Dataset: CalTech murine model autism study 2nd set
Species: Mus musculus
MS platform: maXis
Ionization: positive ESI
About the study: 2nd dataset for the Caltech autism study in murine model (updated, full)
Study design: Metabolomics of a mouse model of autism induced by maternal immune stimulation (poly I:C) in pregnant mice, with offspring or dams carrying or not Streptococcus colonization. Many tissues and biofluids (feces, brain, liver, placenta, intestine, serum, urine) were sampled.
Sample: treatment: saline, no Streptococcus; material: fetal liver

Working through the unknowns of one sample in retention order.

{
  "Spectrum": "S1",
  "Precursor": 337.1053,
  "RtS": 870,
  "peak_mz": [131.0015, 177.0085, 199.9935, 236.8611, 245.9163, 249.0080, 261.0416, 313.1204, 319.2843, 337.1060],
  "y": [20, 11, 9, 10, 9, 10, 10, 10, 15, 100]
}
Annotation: Ion formula probably C18H18NaO5+. A better scan would help confirm this.

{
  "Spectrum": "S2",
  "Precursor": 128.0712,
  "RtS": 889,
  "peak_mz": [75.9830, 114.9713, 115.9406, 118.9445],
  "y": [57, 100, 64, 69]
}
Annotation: Ion formula probably C6H10NO2+. A better scan would help confirm this.

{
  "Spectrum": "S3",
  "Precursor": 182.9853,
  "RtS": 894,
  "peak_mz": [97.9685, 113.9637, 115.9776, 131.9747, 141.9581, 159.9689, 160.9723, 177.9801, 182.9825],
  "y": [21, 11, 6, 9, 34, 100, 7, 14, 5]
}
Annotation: Reads as inorganic or metal-containing ion. Estimated probability 0.80.
